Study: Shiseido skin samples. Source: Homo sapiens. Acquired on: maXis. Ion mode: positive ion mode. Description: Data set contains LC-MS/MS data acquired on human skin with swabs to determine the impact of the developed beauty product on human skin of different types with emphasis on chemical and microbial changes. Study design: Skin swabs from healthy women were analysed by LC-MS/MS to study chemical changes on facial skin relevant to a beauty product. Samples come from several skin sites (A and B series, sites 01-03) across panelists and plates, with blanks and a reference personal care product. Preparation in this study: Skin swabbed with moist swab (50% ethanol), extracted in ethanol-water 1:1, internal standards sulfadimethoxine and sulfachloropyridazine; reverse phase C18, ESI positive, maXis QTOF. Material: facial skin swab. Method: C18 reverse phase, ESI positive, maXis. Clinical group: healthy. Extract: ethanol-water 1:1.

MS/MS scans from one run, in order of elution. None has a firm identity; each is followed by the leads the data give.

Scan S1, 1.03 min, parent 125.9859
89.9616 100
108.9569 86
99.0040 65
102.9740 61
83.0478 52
Likely inorganic or metal-containing ion. This scan alone may not settle the call.

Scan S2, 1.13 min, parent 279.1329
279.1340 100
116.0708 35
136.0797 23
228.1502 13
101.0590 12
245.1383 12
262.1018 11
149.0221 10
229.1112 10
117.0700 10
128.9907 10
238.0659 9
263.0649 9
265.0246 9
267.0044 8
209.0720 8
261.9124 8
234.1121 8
Tentatively tyrosyl-proline, NC(Cc1ccc(O)cc1)C(=O)N1CCCC1C(=O)O or a related isomer (C14H18N2O4, [M+H]+).

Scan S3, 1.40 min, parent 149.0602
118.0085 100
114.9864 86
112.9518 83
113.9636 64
Ion formula probably C9H9O2+. Much of the strong signal is not assigned to this ion.

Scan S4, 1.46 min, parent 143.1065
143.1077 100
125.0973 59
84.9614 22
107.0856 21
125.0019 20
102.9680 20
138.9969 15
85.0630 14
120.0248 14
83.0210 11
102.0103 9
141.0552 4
Ion C8H15O2+, likely [M+H]+ of C8H14O2; structure open.

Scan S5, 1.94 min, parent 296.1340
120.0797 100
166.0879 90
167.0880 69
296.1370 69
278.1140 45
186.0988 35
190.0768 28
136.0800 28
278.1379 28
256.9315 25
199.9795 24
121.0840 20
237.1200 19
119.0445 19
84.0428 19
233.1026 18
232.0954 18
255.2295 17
Ion formula probably C14H19N2O5+. What was isolated is the M+1 isotope of that ion.

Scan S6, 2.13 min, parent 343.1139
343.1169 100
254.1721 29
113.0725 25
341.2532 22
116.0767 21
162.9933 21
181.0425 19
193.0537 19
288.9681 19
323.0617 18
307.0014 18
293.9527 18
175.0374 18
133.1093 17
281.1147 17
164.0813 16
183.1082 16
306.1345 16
Low-mass fragments fit 113.0725 C5H9N2O+.

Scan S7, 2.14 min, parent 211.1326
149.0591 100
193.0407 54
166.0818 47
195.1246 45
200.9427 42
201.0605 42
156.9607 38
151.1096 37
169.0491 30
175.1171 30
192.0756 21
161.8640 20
Ion formula probably C12H19O3+. This spectrum alone may not be enough to confirm it. Much of the strong signal is not assigned to this ion.

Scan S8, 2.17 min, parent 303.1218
137.0596 100 C8H9O2+
138.0650 11
151.0392 8 C8H7O3+
271.0620 8
87.0442 8 C4H7O2+
118.0938 7
129.1002 7
220.9043 7
185.1263 7
257.7604 7
278.9405 6
290.8929 6
143.1148 6
237.9053 6
246.0687 6
249.1093 6
286.1381 6
122.0435 5
Ion formula probably C17H19O5+. This scan alone may not settle the call.

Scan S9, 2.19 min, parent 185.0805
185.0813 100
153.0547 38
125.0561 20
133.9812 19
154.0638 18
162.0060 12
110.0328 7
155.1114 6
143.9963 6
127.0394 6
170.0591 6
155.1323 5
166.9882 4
The ion is C9H13O4+. Possibly formed in the source.

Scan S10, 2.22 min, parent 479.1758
185.0788 100 C9H13O4+
227.0950 81
209.0818 69 C11H13O4+
194.0554 66
281.1008 66 C14H17O6+
282.1098 64
311.1136 52 C15H19O7+
281.1270 46
299.1109 45 C14H19O7+
133.0507 39 C5H9O4+
251.0898 29 C13H15O5+
186.0912 24
263.0902 22 C14H15O5+
178.0674 21
196.0432 21
375.2010 21
244.1477 21
99.0495 20
Tentatively COc1cc(OC2OC(COC3OCC(O)C(O)C3O)C(O)C(O)C2O)cc(OC)c1OC or a related isomer (C20H30O13, [M+H]+).
Candidates for C20H30O13 [M+H]+, with the chance of each: Kelampayoside A, COc1cc(OC2OC(COC3OCC(O)(CO)C3O)C(O)C(O)C2O)cc(OC)c1OC, p=0.18; COc1cc(OC2OC(COC3OC(CO)C(O)C3O)C(O)C(O)C2O)cc(OC)c1OC, p=0.08; COc1cc(OC2OC(COC3OCC(O)C(O)C3O)C(O)C(O)C2O)cc(OC)c1OC, p=0.04; other, p=0.70

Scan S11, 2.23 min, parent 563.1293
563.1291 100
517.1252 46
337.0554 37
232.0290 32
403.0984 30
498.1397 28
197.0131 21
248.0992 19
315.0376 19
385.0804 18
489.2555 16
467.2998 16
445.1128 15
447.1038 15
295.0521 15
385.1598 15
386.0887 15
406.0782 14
Precursor loses CH2O2 to 517.1252. Candidate ion formulas, none certain: C28H23N2O11+ 0.15.

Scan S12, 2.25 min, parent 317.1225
263.0917 100 C14H15O5+
209.0796 100 C11H13O4+
197.0812 90 C10H13O4+
281.1029 77 C14H17O6+
227.0896 58 C11H15O5+
194.0595 51
178.0616 37
251.0876 30
317.1255 29 precursor
219.0999 29 C13H15O3+
236.0729 26
171.0456 22 C11H7O2+
200.8840 22
250.0770 20
97.0326 20
261.9129 19
87.0916 18
228.0944 18
Ion formula probably C14H21O8+. Possibly formed in the source.

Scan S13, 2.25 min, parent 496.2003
185.0811 100 C9H13O4+
209.0791 32 C11H13O4+
227.0935 14 C11H15O5+
259.0847 12
313.0577 8
166.0732 8
201.0127 8
453.0202 8
281.1141 7
269.0648 7 C12H13O7+
80.9656 7
150.0721 7
445.0932 6
130.1058 6
208.0538 6
155.0558 6 C4H11O6+
195.0667 6 C10H11O4+
189.1310 6
Ion C20H34NO13+, likely [M+NH4]+ of C20H30O13; structure open.
Candidates for C20H30O13 [M+NH4]+, with the chance of each: COc1cc(OC2OC(COC3OC(CO)C(O)C3O)C(O)C(O)C2O)cc(OC)c1OC, p=0.05; COc1cc(OC2OC(COC3OCC(O)C(O)C3O)C(O)C(O)C2O)cc(OC)c1OC, p=0.05; Kelampayoside A, COc1cc(OC2OC(COC3OCC(O)(CO)C3O)C(O)C(O)C2O)cc(OC)c1OC, p=0.04; other, p=0.86

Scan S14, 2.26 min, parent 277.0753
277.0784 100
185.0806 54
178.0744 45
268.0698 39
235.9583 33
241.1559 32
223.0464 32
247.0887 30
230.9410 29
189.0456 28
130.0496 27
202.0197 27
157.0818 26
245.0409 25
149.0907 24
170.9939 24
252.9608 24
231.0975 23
Low-mass fragments fit 149.0907 C5H13N2O3+.

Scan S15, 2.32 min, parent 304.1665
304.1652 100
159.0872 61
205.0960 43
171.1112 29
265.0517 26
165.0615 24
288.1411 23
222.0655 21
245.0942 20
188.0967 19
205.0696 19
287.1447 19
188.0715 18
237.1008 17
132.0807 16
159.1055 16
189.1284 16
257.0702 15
Ion formula probably C16H22N3O3+. This scan alone may not settle the call.

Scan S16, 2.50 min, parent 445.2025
265.1429 100 C15H21O4+
247.1341 17 C15H19O3+
266.1482 15
193.0866 10 C11H13O3+
235.1367 6
145.0612 6
217.1252 5
133.0669 5
175.0795 5
189.0959 5
187.1511 4
187.1167 4
426.0765 4
201.1322 4
332.1103 4
165.0695 4
230.1267 4
267.1528 4
Ion C21H33O10+, likely [M+H]+ of C21H32O10; structure open. This scan alone may not settle the call.
Candidates for C21H32O10 [M+H]+, with the chance of each: dihydrophaseic acid 4-O-glucoside, CC(C=CC1(O)C2(C)COC1(C)CC(OC1OC(CO)C(O)C(O)C1O)C2)=CC(=O)O, p=0.26; other, p=0.74

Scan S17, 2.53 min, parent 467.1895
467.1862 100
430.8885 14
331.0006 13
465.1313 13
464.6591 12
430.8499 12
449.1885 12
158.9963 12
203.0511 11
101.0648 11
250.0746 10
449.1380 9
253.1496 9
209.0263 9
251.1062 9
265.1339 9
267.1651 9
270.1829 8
The ion is C21H32NaO10+. This ion alone may not settle the call.

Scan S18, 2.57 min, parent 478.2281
133.0487 100 C5H9O4+
115.0410 53
191.1046 33 C12H15O2+
295.1020 33 C11H19O9+
250.0737 30 C12H12NO5+
367.1034 30
185.0343 30
478.2250 26 precursor
209.1190 22 C12H17O3+
173.0995 22
107.0533 21
145.0501 21 C6H9O4+
191.9465 21
315.1261 20
340.0995 19
223.0986 19 C12H15O4+
368.8678 19
414.1711 18
Ion formula probably C21H36NO11+.

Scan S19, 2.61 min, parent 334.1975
160.1328 100 C8H18NO2+
334.1995 53 precursor
316.1881 41 C14H26N3O5+
147.0775 24 C5H11N2O3+
175.0712 20 C6H11N2O4+
183.1142 17 C9H15N2O2+
102.0575 16
173.1275 12 C8H17N2O2+
215.1312 12
288.1558 12 C12H22N3O5+
247.1620 10
270.1430 9 C12H20N3O4+
177.1142 9 C8H17O4+
161.1308 7 C12H17+
86.0948 7 C5H12N+
285.0186 7
236.0426 7
261.1593 7
Ion C14H28N3O6+, likely [M+H]+ of C14H27N3O6; structure open. Likely class: Polypeptides. This scan alone may not settle the call.
Candidates for C14H27N3O6 [M+H]+, with the chance of each: CCOC(=O)C(CC(C)C)NC(=O)C(CO)NC(=O)C(N)CO (in silico), p=0.11; other, p=0.89

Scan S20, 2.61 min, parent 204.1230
158.1189 100 C8H16NO2+
184.9689 15
185.9758 12
159.1228 11
166.9467 10
132.1202 8
132.1000 7
202.0372 7
115.9582 7
160.1270 7
204.1245 7 precursor
186.1143 7 C9H16NO3+
102.0551 6 C4H8NO2+
The ion is C9H18NO4+. Likely class: Carboxylic acids and derivatives. This scan alone may not settle the call.

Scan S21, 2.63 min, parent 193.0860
193.0843 100 precursor
161.0602 93 C10H9O2+
133.0647 26 C9H9O+
174.9723 15
176.9819 13
162.0588 11
148.0460 9
175.1076 7
134.0755 7
140.9583 7
105.0704 6 C8H9+
143.0502 5 C10H7O+
134.0164 5
119.0460 4
175.0457 4
189.1258 4
168.9964 3
115.0492 3
Ion C11H13O3+, likely [M+H]+ of C11H12O3; structure open. Likely class: Cinnamic acids and derivatives. This scan alone may not settle the call.
Candidates for C11H12O3 [M+H]+, with the chance of each: methyl 4-methoxycinnamate, COC(=O)C=Cc1ccc(OC)cc1, p=0.32; other, p=0.68

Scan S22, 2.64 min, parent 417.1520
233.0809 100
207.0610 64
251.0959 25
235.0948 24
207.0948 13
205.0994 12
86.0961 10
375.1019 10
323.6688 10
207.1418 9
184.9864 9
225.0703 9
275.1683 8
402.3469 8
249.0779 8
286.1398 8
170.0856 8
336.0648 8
Precursor loses C3H6 to 375.1019. Low-mass fragments fit 86.0961 C5H12N+.

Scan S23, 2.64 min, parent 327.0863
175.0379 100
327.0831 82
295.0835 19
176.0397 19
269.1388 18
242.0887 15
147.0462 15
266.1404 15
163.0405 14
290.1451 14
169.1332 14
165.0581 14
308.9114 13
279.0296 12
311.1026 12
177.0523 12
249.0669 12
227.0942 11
Ion formula probably C18H15O6+.

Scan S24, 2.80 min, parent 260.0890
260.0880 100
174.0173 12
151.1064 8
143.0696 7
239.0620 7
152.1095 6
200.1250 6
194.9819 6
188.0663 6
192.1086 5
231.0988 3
The ion is C12H15NNaO4+. This ion alone may not settle the call.

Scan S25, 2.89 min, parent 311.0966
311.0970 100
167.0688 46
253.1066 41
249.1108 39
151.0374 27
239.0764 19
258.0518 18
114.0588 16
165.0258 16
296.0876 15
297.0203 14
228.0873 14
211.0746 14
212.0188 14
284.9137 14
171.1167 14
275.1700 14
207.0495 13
Not annotated.
